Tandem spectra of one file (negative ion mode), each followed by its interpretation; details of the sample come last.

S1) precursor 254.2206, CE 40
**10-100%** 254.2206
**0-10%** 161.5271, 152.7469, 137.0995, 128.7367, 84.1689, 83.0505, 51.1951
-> Tentative composition C16H29O2-. What was isolated is the M+1 isotope of that ion. Eluted at 692 s.

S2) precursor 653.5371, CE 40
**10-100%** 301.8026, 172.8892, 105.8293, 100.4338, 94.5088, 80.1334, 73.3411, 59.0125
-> Tentative composition C39H73O7-. This scan alone may not settle the call. Some main peaks are unassigned, so the spectrum may be mixed. Eluted at 693 s.

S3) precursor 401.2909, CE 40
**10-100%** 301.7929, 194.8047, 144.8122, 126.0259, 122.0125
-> Tentative composition C22H41O6-. This scan alone may not settle the call. Some main peaks are unassigned, so the spectrum may be mixed. Eluted at 694 s.

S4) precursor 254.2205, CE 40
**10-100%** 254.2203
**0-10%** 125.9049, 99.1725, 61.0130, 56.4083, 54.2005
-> Tentative composition C16H29O2-. What was isolated is the M+1 isotope of that ion. Eluted at 697 s.

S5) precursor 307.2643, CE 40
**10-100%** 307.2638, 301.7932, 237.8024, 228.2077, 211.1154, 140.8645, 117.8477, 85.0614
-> Tentative composition C20H35O2-. This scan alone may not settle the call. Eluted at 697 s.

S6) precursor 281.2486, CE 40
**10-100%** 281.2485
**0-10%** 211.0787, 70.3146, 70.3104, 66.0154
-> Tentative composition C18H33O2-. This scan alone may not settle the call. Eluted at 699 s.

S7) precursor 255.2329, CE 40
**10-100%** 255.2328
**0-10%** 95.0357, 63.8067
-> Tentative composition C16H31O2-. This scan alone may not settle the call. Eluted at 700 s.

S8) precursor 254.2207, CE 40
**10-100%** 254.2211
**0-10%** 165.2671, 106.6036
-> Tentative composition C16H29O2-. What was isolated is the M+1 isotope of that ion. Eluted at 702 s.

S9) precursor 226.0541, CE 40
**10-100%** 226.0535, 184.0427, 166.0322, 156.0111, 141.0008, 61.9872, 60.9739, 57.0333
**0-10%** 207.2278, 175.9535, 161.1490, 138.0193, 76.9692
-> Tentative composition C10H12NO3S-. This spectrum alone may not be enough to confirm it. Eluted at 702 s.

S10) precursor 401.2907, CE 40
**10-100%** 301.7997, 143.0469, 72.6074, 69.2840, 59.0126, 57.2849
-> Tentative composition C22H41O6-. Some main peaks are unassigned, so the spectrum may be mixed. Eluted at 702 s.

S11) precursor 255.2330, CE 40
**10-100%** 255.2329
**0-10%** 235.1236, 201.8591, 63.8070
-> Tentative composition C16H31O2-. This scan alone may not settle the call. Eluted at 704 s.

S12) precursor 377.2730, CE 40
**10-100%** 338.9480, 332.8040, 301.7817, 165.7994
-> Tentative composition C20H41O4S-. Another ion of the same compound would help confirm this. Some main peaks are unassigned, so the spectrum may be mixed. Eluted at 705 s.

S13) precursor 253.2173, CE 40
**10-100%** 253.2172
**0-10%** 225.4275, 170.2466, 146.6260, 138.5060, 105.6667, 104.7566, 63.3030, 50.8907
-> Composition C16H29O2-; not identified further. This scan alone may not settle the call. Eluted at 707 s.

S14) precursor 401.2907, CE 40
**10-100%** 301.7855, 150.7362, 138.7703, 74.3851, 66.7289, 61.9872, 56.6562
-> Tentative composition C22H41O6-. This scan alone may not settle the call. Some main peaks are unassigned, so the spectrum may be mixed. Eluted at 707 s.

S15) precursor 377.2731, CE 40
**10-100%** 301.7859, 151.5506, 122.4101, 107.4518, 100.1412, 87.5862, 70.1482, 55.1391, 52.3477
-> Tentative composition C20H41O4S-. Another ion of the same compound would help confirm this. Some main peaks are unassigned, so the spectrum may be mixed. Eluted at 710 s.

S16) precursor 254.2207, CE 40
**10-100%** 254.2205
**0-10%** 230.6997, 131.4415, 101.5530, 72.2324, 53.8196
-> Tentative composition C16H29O2-. What was isolated is the M+1 isotope of that ion. Eluted at 711 s.

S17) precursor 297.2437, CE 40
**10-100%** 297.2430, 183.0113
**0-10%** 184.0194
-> Ion C18H33O3-, likely [M-H]- of C18H34O3; structure open. The spectrum may be mixed. Eluted at 712 s.

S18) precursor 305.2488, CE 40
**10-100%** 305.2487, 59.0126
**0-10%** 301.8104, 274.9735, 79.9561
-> Tentative composition C20H33O2-. Eluted at 713 s.

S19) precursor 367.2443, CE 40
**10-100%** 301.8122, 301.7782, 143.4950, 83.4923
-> Tentative composition C19H40ClO2S-. Another ion of the same compound would help confirm this. Eluted at 713 s.

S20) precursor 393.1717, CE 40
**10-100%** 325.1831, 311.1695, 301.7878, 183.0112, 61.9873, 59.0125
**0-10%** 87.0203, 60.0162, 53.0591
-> Tentative composition C19H30NaO5S-. Another ion of the same compound would help confirm this. The spectrum may be mixed. Eluted at 715 s.

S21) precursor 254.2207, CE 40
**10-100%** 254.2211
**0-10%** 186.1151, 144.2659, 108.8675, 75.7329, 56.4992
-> Tentative composition C16H29O2-. What was isolated is the M+1 isotope of that ion. Eluted at 716 s.

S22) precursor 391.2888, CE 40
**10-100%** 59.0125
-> Tentative composition C21H43O4S-. Another ion of the same compound would help confirm this. Eluted at 718 s.

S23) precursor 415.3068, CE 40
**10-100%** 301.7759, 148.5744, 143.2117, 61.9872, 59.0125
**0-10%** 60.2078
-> Tentative composition C23H43O6-. This scan alone may not settle the call. Eluted at 718 s.

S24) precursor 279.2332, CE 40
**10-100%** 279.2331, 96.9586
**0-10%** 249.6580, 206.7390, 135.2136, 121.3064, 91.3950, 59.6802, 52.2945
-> Composition C18H31O2-; not identified further. This scan alone may not settle the call. Eluted at 719 s.

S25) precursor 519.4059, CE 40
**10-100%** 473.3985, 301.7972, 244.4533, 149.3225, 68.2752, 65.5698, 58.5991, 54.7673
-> Tentative composition C32H55O5-. Some main peaks are unassigned, so the spectrum may be mixed. Eluted at 721 s.

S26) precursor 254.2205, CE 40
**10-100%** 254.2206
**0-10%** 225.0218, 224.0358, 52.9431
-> Tentative composition C16H29O2-. What was isolated is the M+1 isotope of that ion. Eluted at 721 s.

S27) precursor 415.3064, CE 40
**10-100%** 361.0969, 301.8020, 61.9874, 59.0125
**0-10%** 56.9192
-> Tentative composition C23H43O6-. This scan alone may not settle the call. Eluted at 723 s.

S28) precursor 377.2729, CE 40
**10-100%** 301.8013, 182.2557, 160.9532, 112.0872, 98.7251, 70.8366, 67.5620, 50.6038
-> Tentative composition C20H41O4S-. Another ion of the same compound would help confirm this. Some main peaks are unassigned, so the spectrum may be mixed. Eluted at 723 s.

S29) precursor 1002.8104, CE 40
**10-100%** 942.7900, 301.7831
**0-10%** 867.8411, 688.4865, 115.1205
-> Likely the lipid PE 50:0 (C55H110NO8P, [M+CH3COO]-). Eluted at 724 s.
Peak assignments: m/z 867.8411 C55H111O6-; m/z 942.7900 C55H109NO8P- loss of C2H4O2

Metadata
MS platform: Thermo Q Exactive HF hybrid Orbitrap
Run details: run type: blank
Dataset: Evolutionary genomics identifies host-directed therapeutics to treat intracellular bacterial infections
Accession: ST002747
